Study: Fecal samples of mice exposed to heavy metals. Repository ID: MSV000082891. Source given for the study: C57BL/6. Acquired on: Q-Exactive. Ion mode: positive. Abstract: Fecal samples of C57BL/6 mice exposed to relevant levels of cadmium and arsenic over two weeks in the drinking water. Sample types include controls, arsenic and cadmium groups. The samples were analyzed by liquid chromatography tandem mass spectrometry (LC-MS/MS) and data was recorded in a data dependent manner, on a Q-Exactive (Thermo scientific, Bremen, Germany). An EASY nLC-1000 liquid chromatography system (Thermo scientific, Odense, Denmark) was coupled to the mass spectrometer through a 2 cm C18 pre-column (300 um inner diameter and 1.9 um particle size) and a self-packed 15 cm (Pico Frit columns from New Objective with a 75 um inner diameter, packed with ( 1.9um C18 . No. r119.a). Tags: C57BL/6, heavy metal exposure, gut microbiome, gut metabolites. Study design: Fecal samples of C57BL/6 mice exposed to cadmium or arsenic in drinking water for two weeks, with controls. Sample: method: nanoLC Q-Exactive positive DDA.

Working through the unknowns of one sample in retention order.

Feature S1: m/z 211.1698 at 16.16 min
[67.0551,16] C5H7+
[69.0707,18] C5H9+
[81.0706,21] C6H9+
[83.0863,15] C6H11+
[95.0862,46] C7H11+
[97.1020,14] C7H13+
[105.0341,100]
[109.1018,44] C8H13+
[123.0810,15] C8H11O+ (C5H12O lost)
[123.1173,22] C9H15+ (C4H8O2 lost)
[147.1172,14] C11H15+ (C2H8O2 lost)
[151.1123,26] C10H15O+ (C3H8O lost)
[193.1227,16]
[211.1694,15] precursor
Assignment: C13H23O2+; most likely C13H22O2 as [M+H]+. No structure assigned. Estimated probability 0.84.

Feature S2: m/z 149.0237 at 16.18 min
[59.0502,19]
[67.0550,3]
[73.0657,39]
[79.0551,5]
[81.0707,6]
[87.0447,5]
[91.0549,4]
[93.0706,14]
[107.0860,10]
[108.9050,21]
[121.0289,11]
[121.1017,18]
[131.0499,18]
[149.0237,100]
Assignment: The ion is C8H5O3+. This scan alone may not settle the call.

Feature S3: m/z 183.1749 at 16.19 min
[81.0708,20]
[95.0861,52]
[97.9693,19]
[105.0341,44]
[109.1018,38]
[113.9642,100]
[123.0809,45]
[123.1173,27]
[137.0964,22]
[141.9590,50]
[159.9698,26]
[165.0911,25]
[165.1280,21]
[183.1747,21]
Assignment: C12H23O+; most likely C12H22O as [M+H]+. No structure assigned. Much of the strong signal is not assigned to this ion.

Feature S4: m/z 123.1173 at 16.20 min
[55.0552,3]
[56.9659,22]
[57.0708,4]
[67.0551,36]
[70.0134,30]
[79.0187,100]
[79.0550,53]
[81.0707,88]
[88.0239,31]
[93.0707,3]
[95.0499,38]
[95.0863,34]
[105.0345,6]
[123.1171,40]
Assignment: The ion is C9H15+. This scan alone may not settle the call.

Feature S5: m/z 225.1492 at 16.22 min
[57.0709,94] C4H9+
[69.0707,26] C5H9+
[81.0706,32] C6H9+
[83.0863,18] C6H11+
[95.0864,48] C7H11+
[107.0861,25] C8H11+
[109.1019,48] C8H13+
[117.9802,23]
[119.0860,20] C9H11+
[143.9596,27]
[149.1329,100] C11H17+ (C2H4O3 lost)
[161.9699,41]
[169.0862,30] C9H13O3+ (C4H8 lost)
[189.1643,30]
Assignment: C13H21O3+; most likely C13H20O3 as [M+H]+. No structure assigned. Estimated probability 0.74.

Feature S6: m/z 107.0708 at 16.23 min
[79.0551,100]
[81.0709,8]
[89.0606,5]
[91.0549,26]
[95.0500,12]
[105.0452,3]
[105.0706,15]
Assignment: C4H11O3+; most likely C4H10O3 as [M+H]+. No structure assigned. Much of the strong signal is not assigned to this ion.

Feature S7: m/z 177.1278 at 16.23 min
[59.0502,54] C3H7O+
[81.0705,5] C6H9+ (C6H8O lost)
[95.0858,8] C7H11+ (C5H6O lost)
[101.0600,8]
[117.0706,7] C9H9+ (C3H8O lost)
[119.0861,18] C9H11+ (C3H6O lost)
[121.1020,17] C9H13+ (C3H4O lost)
[131.0859,9] C10H11+ (C2H6O lost)
[135.1175,18] C10H15+ (C2H2O lost)
[149.0237,65]
[149.0972,5] C10H13O+ (C2H4 lost)
[159.0808,21]
[159.1169,37] C12H15+ (H2O lost)
[177.1278,100] precursor
Assignment: The ion is C12H17O+. Estimated probability 1.00.

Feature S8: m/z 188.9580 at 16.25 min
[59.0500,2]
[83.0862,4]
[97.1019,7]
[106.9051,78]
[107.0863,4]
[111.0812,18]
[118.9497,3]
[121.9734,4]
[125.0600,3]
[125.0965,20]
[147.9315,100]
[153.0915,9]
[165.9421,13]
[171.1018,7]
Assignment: Likely inorganic or metal-containing ion. Estimated probability 0.80.

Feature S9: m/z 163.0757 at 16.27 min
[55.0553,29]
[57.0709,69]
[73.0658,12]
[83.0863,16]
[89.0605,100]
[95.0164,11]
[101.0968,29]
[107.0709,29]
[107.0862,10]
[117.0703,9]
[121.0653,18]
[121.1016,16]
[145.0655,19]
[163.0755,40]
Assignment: The ion is C10H11O2+.

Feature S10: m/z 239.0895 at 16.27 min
[57.0709,13] C4H9+
[69.0707,22] C5H9+
[73.0657,13] C4H9O+
[81.0707,17] C6H9+
[83.0862,19] C6H11+
[95.0862,36] C7H11+
[109.1017,46] C8H13+
[121.1017,29] C9H13+
[123.0810,18] C8H11O+
[123.1171,21]
[133.1015,13]
[195.1385,39]
[203.1799,14]
[239.0902,100] precursor
Assignment: C10H16NaO5+; most likely C10H16O5 as [M+Na]+. No structure assigned. Estimated probability 0.74.

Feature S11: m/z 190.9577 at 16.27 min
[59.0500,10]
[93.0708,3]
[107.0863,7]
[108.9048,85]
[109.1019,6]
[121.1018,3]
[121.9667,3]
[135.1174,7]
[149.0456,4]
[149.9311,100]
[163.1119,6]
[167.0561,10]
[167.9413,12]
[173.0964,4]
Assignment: Unassigned.

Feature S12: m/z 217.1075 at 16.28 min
[55.0552,7] C4H7+
[57.0709,6] C4H9+
[69.0708,32] C5H9+
[73.0655,6] C4H9O+
[83.0498,8] C5H7O+
[89.0604,29] C4H9O2+
[101.0602,10] C5H9O2+
[111.0446,69] C6H7O2+
[111.1173,35] C8H15+
[129.0551,12] C6H9O3+ (C4H8O2 lost)
[155.0706,85] C8H11O3+ (C2H6O2 lost)
[173.0813,100] C8H13O4+ (C2H4O lost)
[199.0968,11] C10H15O4+ (H2O lost)
[217.1072,72] precursor
Assignment: C10H17O5+; most likely C10H16O5 as [M+H]+. No structure assigned. Estimated probability 0.80.
Chance of each structure: Lactone G (AA-DEG), O=C1CCCCC(=O)OCCOCCO1 as [M+H]+ (0.31); bis(2-hydroxyethyl) hexanedioate, O=C(CCCCC(=O)OCCO)OCCO as [M+H-H2O]+ (0.08); other (0.61)

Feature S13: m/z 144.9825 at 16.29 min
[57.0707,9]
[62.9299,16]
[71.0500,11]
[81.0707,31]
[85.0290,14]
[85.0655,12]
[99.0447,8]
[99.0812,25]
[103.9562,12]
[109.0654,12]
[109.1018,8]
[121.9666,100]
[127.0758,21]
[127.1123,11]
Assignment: Unassigned.

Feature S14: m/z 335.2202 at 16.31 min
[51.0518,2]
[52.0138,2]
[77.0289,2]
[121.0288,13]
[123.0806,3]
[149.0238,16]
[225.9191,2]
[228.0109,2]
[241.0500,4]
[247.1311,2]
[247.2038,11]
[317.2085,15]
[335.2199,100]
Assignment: C18H32NaO4+; most likely C18H32O4 as [M+Na]+. No structure assigned.

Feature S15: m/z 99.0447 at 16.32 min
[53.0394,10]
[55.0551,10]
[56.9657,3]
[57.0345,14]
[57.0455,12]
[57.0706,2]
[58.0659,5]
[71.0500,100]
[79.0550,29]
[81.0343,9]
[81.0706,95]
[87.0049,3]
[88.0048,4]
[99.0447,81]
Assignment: The ion is C5H7O2+.

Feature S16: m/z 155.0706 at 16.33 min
[57.0344,12] C3H5O+ (C5H6O2 lost)
[67.0551,46] C5H7+ (C3H4O3 lost)
[69.0709,13] C5H9+ (C3H2O3 lost)
[71.0500,11] C4H7O+ (C4H4O2 lost)
[81.0707,50] C6H9+ (C2H2O3 lost)
[93.0705,16] C7H9+ (CH2O3 lost)
[95.0498,16] C6H7O+ (C2H4O2 lost)
[95.0863,94]
[97.0655,30] C6H9O+ (C2H2O2 lost)
[109.0653,23] C7H9O+ (CH2O2 lost)
[109.1018,100]
[113.9642,12]
[137.0965,30]
[155.0705,13] precursor
Assignment: C8H11O3+; most likely C8H10O3 as [M+H]+. No structure assigned. Estimated probability 0.75.

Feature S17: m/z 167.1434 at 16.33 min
[79.0550,11] C6H7+ (C5H12O lost)
[81.0707,22] C6H9+ (C5H10O lost)
[84.9605,100]
[93.0707,33] C7H9+ (C4H10O lost)
[107.0862,61] C8H11+ (C3H8O lost)
[109.0654,36] C7H9O+ (C4H10 lost)
[121.1017,50] C9H13+ (C2H6O lost)
[125.0966,23] C8H13O+ (C3H6 lost)
[126.9725,20]
[149.0239,23]
[149.0452,32]
[149.0971,32]
[149.1331,22] C11H17+ (H2O lost)
[167.1434,45] precursor
Assignment: The ion is C11H19O+. Estimated probability 1.00.

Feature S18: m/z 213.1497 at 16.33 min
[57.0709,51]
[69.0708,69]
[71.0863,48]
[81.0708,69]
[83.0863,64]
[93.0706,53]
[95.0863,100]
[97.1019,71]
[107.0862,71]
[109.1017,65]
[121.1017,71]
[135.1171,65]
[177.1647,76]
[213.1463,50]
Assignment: Fragments with one fitting formula: 135.1171 C10H15+, 121.1017 C9H13+, 109.1017 C8H13+, 107.0862 C8H11+, 97.1019 C7H13+, 95.0863 C7H11+, 93.0706 C7H9+, 83.0863 C6H11+, 81.0708 C6H9+, 71.0863 C5H11+, 69.0708 C5H9+, 57.0709 C4H9+.

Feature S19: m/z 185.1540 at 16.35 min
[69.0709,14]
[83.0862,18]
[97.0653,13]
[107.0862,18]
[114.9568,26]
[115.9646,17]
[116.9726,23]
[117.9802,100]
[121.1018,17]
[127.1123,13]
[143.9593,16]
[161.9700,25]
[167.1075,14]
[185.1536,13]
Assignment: C11H21O2+; most likely C11H20O2 as [M+H]+. No structure assigned.

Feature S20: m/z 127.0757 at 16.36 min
[55.0552,9] C4H7+ (C3H4O2 lost)
[57.0344,16] C3H5O+ (C4H6O lost)
[57.0709,17] C4H9+ (C3H2O2 lost)
[67.0551,30] C5H7+ (C2H4O2 lost)
[69.0707,15] C5H9+ (C2H2O2 lost)
[71.0500,19] C4H7O+ (C3H4O lost)
[79.0549,16] C6H7+ (CH4O2 lost)
[81.0706,100] C6H9+ (CH2O2 lost)
[83.0499,9] C5H7O+ (C2H4O lost)
[85.0656,28] C5H9O+ (C2H2O lost)
[99.0814,13] C6H11O+ (CO lost)
[109.0652,40] C7H9O+ (H2O lost)
[109.1018,57]
[127.0757,32] precursor
Assignment: C7H11O2+; most likely C7H10O2 as [M+H]+. No structure assigned. Estimated probability 0.87.

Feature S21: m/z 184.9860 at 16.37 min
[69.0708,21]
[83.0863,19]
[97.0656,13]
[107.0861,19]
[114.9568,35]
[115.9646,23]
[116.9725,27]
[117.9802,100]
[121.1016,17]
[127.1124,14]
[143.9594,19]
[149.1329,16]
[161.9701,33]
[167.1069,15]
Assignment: No annotation.

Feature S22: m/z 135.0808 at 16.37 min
[59.0501,20] C3H7O+ (C6H4 lost)
[73.0294,8]
[73.0657,100]
[77.0394,4]
[79.0551,22] C6H7+ (C3H4O lost)
[89.0603,18]
[91.0548,8] C7H7+ (C2H4O lost)
[93.0705,17] C7H9+ (C2H2O lost)
[95.0498,23] C6H7O+ (C3H4 lost)
[105.0452,5]
[105.0709,4] C8H9+ (CH2O lost)
[107.0498,59] C7H7O+ (C2H4 lost)
[107.0860,35] C8H11+ (CO lost)
[135.0812,31] precursor
Assignment: The ion is C9H11O+. Estimated probability 1.00.

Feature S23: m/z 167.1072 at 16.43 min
[79.0550,9] C6H7+ (C4H8O2 lost)
[84.9604,100]
[93.0706,20] C7H9+ (C3H6O2 lost)
[97.0655,17] C6H9O+ (C4H6O lost)
[107.0863,48] C8H11+ (C2H4O2 lost)
[109.0655,31] C7H9O+ (C3H6O lost)
[121.1018,45] C9H13+ (CH2O2 lost)
[125.0966,16] C8H13O+ (C2H2O lost)
[126.9722,10]
[139.0755,9] C8H11O2+ (C2H4 lost)
[149.0453,37]
[149.0964,33] C10H13O+ (H2O lost)
[149.1329,17]
[167.1068,58] precursor
Assignment: C10H15O2+; most likely C10H14O2 as [M+H]+. No structure assigned. Estimated probability 0.75.

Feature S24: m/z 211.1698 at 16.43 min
[69.0708,19] C5H9+
[81.0707,27] C6H9+
[83.0863,17] C6H11+
[95.0863,50] C7H11+
[97.1018,13] C7H13+
[105.0342,100]
[109.1017,41] C8H13+
[123.1178,24] C9H15+ (C4H8O2 lost)
[133.1015,13] C10H13+ (C3H10O2 lost)
[137.0962,14] C9H13O+ (C4H10O lost)
[147.1174,14] C11H15+ (C2H8O2 lost)
[151.1119,20] C10H15O+ (C3H8O lost)
[193.1222,24]
[211.1703,18] precursor
Assignment: C13H23O2+; most likely C13H22O2 as [M+H]+. No structure assigned. Estimated probability 0.84.

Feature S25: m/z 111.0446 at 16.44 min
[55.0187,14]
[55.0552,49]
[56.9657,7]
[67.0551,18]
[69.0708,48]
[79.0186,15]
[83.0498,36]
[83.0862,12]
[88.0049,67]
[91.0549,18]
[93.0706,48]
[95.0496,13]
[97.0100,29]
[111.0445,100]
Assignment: C6H7O2+; most likely C6H6O2 as [M+H]+. No structure assigned.

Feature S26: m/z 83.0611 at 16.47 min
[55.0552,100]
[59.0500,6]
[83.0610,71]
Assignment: C4H7N2+; most likely C4H6N2 as [M+H]+. No structure assigned.

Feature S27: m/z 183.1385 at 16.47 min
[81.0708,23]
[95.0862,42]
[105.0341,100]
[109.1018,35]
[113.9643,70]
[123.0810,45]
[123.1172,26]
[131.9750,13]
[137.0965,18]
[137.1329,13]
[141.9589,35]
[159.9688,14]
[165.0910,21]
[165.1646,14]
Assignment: C11H19O2+; most likely C11H18O2 as [M+H]+. No structure assigned.

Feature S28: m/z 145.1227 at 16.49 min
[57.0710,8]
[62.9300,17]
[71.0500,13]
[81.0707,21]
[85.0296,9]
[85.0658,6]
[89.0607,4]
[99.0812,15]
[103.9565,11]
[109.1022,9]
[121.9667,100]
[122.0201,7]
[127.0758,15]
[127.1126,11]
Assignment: C8H17O2+; most likely C8H16O2 as [M+H]+. No structure assigned. Much of the strong signal is not assigned to this ion.

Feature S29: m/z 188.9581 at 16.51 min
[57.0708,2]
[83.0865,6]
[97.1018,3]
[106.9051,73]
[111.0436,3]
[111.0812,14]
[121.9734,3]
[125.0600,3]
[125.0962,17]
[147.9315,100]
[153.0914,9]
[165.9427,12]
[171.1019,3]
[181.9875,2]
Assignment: Likely inorganic or metal-containing ion. Estimated probability 0.80.
